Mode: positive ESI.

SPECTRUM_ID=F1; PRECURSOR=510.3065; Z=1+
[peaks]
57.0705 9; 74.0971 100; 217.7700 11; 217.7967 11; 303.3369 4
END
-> Fragments with one fitting formula: 74.0971 C4H12N+. Candidate ion formulas, none certain: C27H44NO8+ (score 0.18, explains 43%). RT = 506 s

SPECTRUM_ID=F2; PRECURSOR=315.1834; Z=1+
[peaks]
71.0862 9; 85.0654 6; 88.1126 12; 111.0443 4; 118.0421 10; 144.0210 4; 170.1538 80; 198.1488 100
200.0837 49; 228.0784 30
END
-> Fragments with one fitting formula: 88.1126 C5H14N+, 85.0654 C5H9O+, 71.0862 C5H11+. RT = 502 s

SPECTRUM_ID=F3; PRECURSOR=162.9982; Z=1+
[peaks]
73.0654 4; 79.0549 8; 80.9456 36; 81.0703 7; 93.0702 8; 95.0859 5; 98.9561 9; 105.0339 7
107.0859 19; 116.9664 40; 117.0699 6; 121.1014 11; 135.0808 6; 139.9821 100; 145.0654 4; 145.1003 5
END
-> Likely inorganic or metal-containing ion. This scan alone may not settle the call. RT = 508 s

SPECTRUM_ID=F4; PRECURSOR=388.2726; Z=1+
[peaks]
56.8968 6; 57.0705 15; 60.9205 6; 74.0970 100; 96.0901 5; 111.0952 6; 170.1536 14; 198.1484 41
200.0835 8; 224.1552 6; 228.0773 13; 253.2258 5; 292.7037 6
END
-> Fragments with one fitting formula: 74.0970 C4H12N+, 57.0705 C4H9+. RT = 503 s

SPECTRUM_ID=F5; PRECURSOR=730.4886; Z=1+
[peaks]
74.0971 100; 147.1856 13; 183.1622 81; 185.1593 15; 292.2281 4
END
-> Fragments with one fitting formula: 74.0971 C4H12N+. Candidate ion formulas, none certain: C42H68NO9+ (score 0.45, explains 53%). RT = 507 s

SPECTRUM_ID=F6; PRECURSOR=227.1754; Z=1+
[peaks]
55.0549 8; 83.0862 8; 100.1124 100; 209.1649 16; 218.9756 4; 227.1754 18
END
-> Ion C12H23N2O2+, likely [M+H]+ of C12H22N2O2; structure open. RT = 503 s.
Possible structures for C12H22N2O2 [M+H]+ (probability): 1,8-diazacyclotetradecane-2,7-dione, O=C1CCCCC(=O)NCCCCCCN1 0.36 | none of these 0.64
Assigned peaks: 55.0549 C4H7+ (loss of C8H16N2O2) | 83.0862 C6H11+ (loss of C6H12N2O2) | 100.1124 C6H14N+ (loss of C6H9NO2) | 209.1649 C12H21N2O+ (loss of H2O) | 227.1754 C12H23N2O2+ precursor

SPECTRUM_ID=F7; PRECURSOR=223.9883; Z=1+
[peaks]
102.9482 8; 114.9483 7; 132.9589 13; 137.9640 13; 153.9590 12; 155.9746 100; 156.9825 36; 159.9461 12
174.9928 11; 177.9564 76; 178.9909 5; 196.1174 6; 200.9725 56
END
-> Likely inorganic or metal-containing ion. RT = 501 s

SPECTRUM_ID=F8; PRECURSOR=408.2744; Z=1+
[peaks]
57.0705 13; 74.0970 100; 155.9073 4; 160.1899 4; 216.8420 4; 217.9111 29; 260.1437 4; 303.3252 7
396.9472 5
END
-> Best ion formula, uncertain: C23H38NO5+. This scan alone may not settle the call. RT = 510 s.
Assigned peaks: 57.0705 C4H9+ | 74.0970 C4H12N+

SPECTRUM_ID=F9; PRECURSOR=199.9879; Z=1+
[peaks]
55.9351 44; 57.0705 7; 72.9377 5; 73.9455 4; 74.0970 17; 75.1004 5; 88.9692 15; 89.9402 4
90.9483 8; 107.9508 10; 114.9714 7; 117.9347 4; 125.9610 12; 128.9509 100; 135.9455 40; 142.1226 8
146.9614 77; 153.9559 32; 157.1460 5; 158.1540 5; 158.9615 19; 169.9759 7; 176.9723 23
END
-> Likely inorganic or metal-containing ion. RT = 510 s

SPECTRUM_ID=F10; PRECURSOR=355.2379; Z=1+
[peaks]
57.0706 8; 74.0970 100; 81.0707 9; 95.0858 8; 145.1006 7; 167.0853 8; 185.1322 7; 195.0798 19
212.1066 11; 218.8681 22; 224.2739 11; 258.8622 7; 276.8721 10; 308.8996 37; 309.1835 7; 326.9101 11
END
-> The ion is C22H31N2O2+. This scan alone may not settle the call. RT = 508 s.
Assigned peaks: 57.0706 C4H9+ | 74.0970 C4H12N+ | 81.0707 C6H9+ | 95.0858 C7H11+ | 145.1006 C11H13+ | 167.0853 C13H11+ (loss of C9H20N2O2) | 185.1322 C14H17+ (loss of C8H14N2O2) | 212.1066 C14H14NO+ (loss of C8H17NO)

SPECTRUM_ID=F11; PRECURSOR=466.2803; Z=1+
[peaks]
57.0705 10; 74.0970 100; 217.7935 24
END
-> Fragments with one fitting formula: 74.0970 C4H12N+, 57.0705 C4H9+. Candidate ion formulas, none certain: C25H40NO7+ (score 0.44, explains 60%). RT = 500 s

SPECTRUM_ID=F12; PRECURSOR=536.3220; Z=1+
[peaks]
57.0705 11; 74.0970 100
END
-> Fragments with one fitting formula: 74.0970 C4H12N+, 57.0705 C4H9+. RT = 513 s

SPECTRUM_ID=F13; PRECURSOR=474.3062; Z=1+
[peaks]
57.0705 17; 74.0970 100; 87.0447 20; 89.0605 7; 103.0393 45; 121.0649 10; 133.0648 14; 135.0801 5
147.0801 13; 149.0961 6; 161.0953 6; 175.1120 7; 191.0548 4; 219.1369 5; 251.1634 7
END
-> Best ion formula, uncertain: C24H44NO8+. RT = 501 s.
Assigned peaks: 57.0705 C4H9+ | 87.0447 C4H7O2+ | 89.0605 C4H9O2+ | 103.0393 C4H7O3+ | 121.0649 C8H9O+ | 133.0648 C9H9O+ | 135.0801 C9H11O+ | 147.0801 C10H11O+ | 149.0961 C10H13O+ | 175.1120 C12H15O+ | 191.0548 C7H11O6+

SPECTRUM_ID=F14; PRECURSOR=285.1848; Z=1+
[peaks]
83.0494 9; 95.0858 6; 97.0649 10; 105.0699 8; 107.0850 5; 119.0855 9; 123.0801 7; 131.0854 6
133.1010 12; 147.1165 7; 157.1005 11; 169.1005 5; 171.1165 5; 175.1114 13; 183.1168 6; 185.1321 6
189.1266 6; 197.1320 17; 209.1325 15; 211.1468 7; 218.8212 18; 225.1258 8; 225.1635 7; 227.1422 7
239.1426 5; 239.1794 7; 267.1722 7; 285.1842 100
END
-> The ion is C19H25O2+. RT = 503 s.
Possible structures (probability): Androsta-4,6-diene-3,17-dione, CC12CCC3C(C=CC4=CC(=O)CCC43C)C1CCC2=O as [M+H]+ 0.25 | 6beta-hydroxyandrost-4-ene-3,17-dione, CC12CCC3C(CC(O)C4=CC(=O)CCC43C)C1CCC2=O as [M+H-H2O]+ 0.04 | CC12CCC3C4(C)CCC(=O)C=C4CCC3(O)C1CCC2=O as [M+H-H2O]+ 0.03 | none of these 0.68
Assigned peaks: 83.0494 C5H7O+ | 95.0858 C7H11+ (loss of C12H14O2) | 97.0649 C6H9O+ (loss of C13H16O) | 105.0699 C8H9+ (loss of C11H16O2) | 107.0850 C8H11+ (loss of C11H14O2) | 119.0855 C9H11+ (loss of C10H14O2) | 123.0801 C8H11O+ (loss of C11H14O) | 131.0854 C10H11+ (loss of C9H14O2) | 133.1010 C10H13+ (loss of C9H12O2) | 147.1165 C11H15+ (loss of C8H10O2) | 171.1165 C13H15+ (loss of C6H10O2) | 175.1114 C12H15O+ (loss of C7H10O) | 183.1168 C14H15+ (loss of C5H10O2) | 185.1321 C14H17+ (loss of C5H8O2) | 209.1325 C16H17+ (loss of C3H8O2) | 225.1635 C17H21+ (loss of C2H4O2) | 239.1794 C18H23+ (loss of CH2O2) | 285.1842 C19H25O2+ precursor

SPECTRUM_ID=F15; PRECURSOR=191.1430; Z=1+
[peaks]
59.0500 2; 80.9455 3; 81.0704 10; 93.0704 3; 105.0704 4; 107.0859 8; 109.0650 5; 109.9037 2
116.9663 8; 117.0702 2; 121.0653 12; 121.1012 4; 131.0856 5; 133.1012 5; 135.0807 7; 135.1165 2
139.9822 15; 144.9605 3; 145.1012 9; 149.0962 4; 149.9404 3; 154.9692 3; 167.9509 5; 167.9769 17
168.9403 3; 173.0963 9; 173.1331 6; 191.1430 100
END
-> The ion is C13H19O+. RT = 510 s.
Assigned peaks: 59.0500 C3H7O+ (loss of C10H12) | 81.0704 C6H9+ (loss of C7H10O) | 93.0704 C7H9+ (loss of C6H10O) | 105.0704 C8H9+ (loss of C5H10O) | 107.0859 C8H11+ (loss of C5H8O) | 109.0650 C7H9O+ (loss of C6H10) | 117.0702 C9H9+ (loss of C4H10O) | 121.0653 C8H9O+ (loss of C5H10) | 121.1012 C9H13+ (loss of C4H6O) | 131.0856 C10H11+ (loss of C3H8O) | 133.1012 C10H13+ (loss of C3H6O) | 135.0807 C9H11O+ (loss of C4H8) | 135.1165 C10H15+ (loss of C3H4O) | 145.1012 C11H13+ (loss of C2H6O) | 149.0962 C10H13O+ (loss of C3H6) | 173.1331 C13H17+ (loss of H2O) | 191.1430 C13H19O+ precursor

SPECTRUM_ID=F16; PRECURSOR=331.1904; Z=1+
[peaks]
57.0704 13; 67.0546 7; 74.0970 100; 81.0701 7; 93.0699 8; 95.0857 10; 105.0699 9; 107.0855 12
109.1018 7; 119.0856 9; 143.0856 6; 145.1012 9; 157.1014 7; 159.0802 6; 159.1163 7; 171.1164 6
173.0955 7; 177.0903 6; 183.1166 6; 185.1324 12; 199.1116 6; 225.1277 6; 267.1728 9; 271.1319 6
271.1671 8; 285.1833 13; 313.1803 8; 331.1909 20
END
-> The ion is C20H27O4+. Much of the strong signal is not assigned to this ion. RT = 506 s

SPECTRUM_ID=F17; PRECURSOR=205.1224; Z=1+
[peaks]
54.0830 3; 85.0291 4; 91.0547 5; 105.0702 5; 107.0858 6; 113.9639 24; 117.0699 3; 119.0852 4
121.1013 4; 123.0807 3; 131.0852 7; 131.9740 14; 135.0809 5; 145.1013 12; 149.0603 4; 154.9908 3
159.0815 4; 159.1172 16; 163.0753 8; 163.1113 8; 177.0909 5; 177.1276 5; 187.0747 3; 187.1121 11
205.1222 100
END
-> The ion is C13H17O2+. RT = 511 s.
Assigned peaks: 85.0291 C4H5O2+ (loss of C9H12) | 91.0547 C7H7+ (loss of C6H10O2) | 105.0702 C8H9+ (loss of C5H8O2) | 107.0858 C8H11+ (loss of C5H6O2) | 117.0699 C9H9+ (loss of C4H8O2) | 119.0852 C9H11+ (loss of C4H6O2) | 121.1013 C9H13+ (loss of C4H4O2) | 123.0807 C8H11O+ (loss of C5H6O) | 131.0852 C10H11+ (loss of C3H6O2) | 135.0809 C9H11O+ (loss of C4H6O) | 145.1013 C11H13+ (loss of C2H4O2) | 149.0603 C9H9O2+ (loss of C4H8) | 159.0815 C11H11O+ (loss of C2H6O) | 159.1172 C12H15+ (loss of CH2O2) | 163.0753 C10H11O2+ (loss of C3H6) | 163.1113 C11H15O+ (loss of C2H2O) | 177.0909 C11H13O2+ (loss of C2H4) | 177.1276 C12H17O+ (loss of CO) | 187.1121 C13H15O+ (loss of H2O) | 205.1222 C13H17O2+ precursor

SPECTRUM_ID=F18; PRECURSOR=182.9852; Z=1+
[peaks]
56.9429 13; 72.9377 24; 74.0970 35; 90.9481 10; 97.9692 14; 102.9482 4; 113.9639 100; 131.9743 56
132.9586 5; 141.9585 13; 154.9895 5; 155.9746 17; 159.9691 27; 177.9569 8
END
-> Likely inorganic or metal-containing ion. RT = 511 s

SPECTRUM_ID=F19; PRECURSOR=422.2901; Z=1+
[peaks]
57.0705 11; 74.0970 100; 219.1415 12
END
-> Best ion formula, uncertain: C24H40NO5+. RT = 511 s.
Assigned peaks: 57.0705 C4H9+ | 74.0970 C4H12N+

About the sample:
Source given for the study: environmental samples
Acquired on: Q Exactive
Preparation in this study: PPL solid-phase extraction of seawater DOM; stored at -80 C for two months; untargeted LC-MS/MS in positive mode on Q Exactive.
This injection: setting: shipboard incubation experiment; method: LC-MS/MS positive mode, Q Exactive; material: seawater dissolved organic matter (PPL extract)
Data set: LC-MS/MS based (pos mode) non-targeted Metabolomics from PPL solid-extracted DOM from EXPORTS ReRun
Tags: dom, EXPORTS, Marine Metabolomics
Accession: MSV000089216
